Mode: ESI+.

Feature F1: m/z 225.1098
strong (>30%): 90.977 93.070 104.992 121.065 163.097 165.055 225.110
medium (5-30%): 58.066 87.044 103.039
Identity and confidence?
Tentative composition C10H18NaO4+. The call may need more than this one scan. RT = 0.6 min

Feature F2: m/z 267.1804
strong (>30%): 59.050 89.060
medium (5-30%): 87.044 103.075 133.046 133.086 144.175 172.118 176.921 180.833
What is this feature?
Likely formula C12H26O6 ([M+H]+, ion C12H27O6+). This scan alone may not settle the call. (p = 0.84). RT = 2.4 min.
Candidates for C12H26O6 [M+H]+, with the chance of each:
  0.11 2,5,8,11,14,17-Hexaoxaoctadecane, COCCOCCOCCOCCOCCOC
  0.07 COCCOCCOCCCOCCOCCO (in silico)
  0.06 1,2,3,4,5,6-hexamethoxyhexane, COCC(OC)C(OC)C(OC)C(COC)OC
  0.76 other

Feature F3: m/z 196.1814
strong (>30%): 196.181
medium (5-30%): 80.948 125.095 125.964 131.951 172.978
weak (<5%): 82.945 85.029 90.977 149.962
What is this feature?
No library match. No confident formula. RT = 0.5 min

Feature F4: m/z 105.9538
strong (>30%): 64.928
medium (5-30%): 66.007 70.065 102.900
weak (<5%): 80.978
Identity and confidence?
Reads as inorganic or metal-containing ion. (p = 0.65). RT = 8.6 min

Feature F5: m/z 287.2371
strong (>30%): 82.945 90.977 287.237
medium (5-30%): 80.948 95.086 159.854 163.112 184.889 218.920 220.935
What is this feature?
Tentative composition C20H31O+. This scan alone may not settle the call. Much of the strong signal is not assigned to this ion. RT = 6.6 min

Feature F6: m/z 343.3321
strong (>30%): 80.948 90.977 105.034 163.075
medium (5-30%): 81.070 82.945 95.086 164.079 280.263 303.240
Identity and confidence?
Tentative composition C20H43N2O2+. This ion alone may not settle the call. RT = 5.7 min

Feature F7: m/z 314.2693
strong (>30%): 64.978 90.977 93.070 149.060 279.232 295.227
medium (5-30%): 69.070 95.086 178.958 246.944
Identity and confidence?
Composition C18H36NO3+; not identified further. Much of the strong signal is not assigned to this ion. RT = 5.1 min

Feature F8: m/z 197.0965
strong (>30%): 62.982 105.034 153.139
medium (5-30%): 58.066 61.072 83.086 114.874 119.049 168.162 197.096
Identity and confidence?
Tentative composition C14H13O+. The call may need more than this one scan. Much of the strong signal is not assigned to this ion. RT = 5.1 min

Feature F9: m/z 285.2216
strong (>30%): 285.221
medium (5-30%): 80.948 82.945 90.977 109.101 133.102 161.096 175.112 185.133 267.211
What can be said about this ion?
Tentative composition C20H29O+. (p = 0.83). RT = 5.5 min

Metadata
Source: Homo sapiens
MS platform: Q Exactive
Run details: material: serum
Study: U19 T1000 Serum Untargeted Metabolomics
